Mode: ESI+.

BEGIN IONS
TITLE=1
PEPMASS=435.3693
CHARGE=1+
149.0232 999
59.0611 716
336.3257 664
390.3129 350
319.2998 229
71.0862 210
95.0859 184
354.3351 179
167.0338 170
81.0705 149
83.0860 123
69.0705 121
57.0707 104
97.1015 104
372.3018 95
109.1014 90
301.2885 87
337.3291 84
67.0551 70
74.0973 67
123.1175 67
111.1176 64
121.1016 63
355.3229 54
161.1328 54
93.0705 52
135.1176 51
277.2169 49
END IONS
Precursor loses C2H7N to 390.3129. Fragments with one fitting formula: 161.1328 C12H17+, 135.1176 C10H15+, 123.1175 C9H15+, 121.1016 C9H13+, 111.1176 C8H15+, 109.1014 C8H13+, 97.1015 C7H13+, 95.0859 C7H11+, 93.0705 C7H9+, 83.0860 C6H11+, 81.0705 C6H9+, 74.0973 C4H12N+, 71.0862 C5H11+, 69.0705 C5H9+, 67.0551 C5H7+, 59.0611 C2H7N2+, 57.0707 C4H9+. No formula scored well. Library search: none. Retention time: 115 s.

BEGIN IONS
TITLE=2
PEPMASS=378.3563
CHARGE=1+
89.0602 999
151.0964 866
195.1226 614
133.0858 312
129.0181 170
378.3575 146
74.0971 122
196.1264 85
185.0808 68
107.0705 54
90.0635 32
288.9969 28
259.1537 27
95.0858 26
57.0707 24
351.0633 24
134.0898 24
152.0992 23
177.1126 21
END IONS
Best ion formula, uncertain: C21H48NO4+. (p = 0.62). Retention time: 116 s.
Peak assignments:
107.0705 = C4H11O3+
151.0964 = C6H15O4+
378.3575 = C21H48NO4+ precursor
Structure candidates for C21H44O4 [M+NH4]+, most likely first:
2-[2-(2-pentadecoxyethoxy)ethoxy]ethanol, CCCCCCCCCCCCCCCOCCOCCOCCO: 47%
other: 53%

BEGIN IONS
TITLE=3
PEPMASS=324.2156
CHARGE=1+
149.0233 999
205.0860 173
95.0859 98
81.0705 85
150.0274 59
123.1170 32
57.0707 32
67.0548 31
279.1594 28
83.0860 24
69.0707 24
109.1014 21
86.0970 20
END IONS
Tentatively 2-O-(3-methylbutyl) 1-O-pentyl benzene-1,2-dicarboxylate, CCCCCOC(=O)c1ccccc1C(=O)OCCC(C)C or a related isomer (C18H26O4, [M+NH4]+). (p = 0.50). Retention time: 113 s.
Peak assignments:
81.0705 = C6H9+
95.0859 = C7H11+
149.0233 = C8H5O3+

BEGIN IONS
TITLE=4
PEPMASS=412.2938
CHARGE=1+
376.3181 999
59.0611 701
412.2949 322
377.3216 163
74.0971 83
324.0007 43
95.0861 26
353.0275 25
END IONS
Precursor loses HCl to 376.3181. Fragments with one fitting formula: 74.0971 C4H12N+, 59.0611 C2H7N2+. No formula scored well. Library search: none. Retention time: 115 s.

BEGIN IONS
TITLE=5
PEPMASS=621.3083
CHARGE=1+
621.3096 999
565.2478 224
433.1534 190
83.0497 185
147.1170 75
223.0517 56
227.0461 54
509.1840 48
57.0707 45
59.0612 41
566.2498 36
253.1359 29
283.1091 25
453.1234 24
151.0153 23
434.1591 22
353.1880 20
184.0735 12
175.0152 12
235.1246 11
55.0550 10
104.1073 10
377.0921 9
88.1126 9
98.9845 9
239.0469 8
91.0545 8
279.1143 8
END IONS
Best ion formula, uncertain: C33H51O7P2+. The call may need more than this one scan. (p = 0.54). Retention time: 115 s.
Peak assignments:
55.0550 = C4H7+
57.0707 = C4H9+
83.0497 = C5H7O+
147.1170 = C11H15+
151.0153 = C4H8O4P+
175.0152 = C6H8O4P+
223.0517 = C11H12O3P+
283.1091 = C14H20O4P+
353.1880 = C19H30O4P+
377.0921 = C15H23O7P2+
433.1534 = C19H31O7P2+
453.1234 = C21H27O7P2+
509.1840 = C25H35O7P2+
565.2478 = C29H43O7P2+ (C4H8 lost)
621.3096 = C33H51O7P2+ precursor

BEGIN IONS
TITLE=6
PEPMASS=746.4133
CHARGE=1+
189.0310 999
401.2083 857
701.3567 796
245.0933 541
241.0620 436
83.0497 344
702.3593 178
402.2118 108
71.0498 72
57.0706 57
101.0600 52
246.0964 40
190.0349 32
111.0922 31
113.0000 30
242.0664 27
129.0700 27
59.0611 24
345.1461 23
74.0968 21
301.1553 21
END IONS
Precursor loses C2H7N to 701.3567. Fragments with one fitting formula: 101.0600 C5H9O2+, 83.0497 C5H7O+, 71.0498 C4H7O+, 57.0706 C4H9+. No formula scored well. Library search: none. Retention time: 119 s.

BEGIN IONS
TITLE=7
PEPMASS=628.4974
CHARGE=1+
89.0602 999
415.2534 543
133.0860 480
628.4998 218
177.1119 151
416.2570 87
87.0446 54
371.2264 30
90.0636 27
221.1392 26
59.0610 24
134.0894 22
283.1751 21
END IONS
C32H70NO10+; most likely C32H66O10 as [M+NH4]+. No structure assigned. (p = 0.79). Retention time: 114 s.
Peak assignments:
87.0446 = C4H7O2+
89.0602 = C4H9O2+
133.0860 = C6H13O3+
177.1119 = C8H17O4+
415.2534 = C18H39O10+
628.4998 = C32H70NO10+ precursor
Structure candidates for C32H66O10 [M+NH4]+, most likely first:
CCCCCCCCCCCCCCOCCOCCOCCOCCOCCOCCOCCOCCOCCO: 29%
CCCCCCCCCCCCC(C)OCCOCCOCCOCCOCCOCCOCCOCCOCCO (in silico): 4%
other: 67%

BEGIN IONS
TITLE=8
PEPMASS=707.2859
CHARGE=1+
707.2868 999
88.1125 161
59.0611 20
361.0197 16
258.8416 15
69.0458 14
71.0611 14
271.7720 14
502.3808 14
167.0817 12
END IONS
Best ion formula, uncertain: C34H54KO9P2+. Another ion of the same compound would help confirm this. Retention time: 113 s.

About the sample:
Organism: Homo sapiens
Extract: chloroform/methanol (2:1)
Material: plasma
Data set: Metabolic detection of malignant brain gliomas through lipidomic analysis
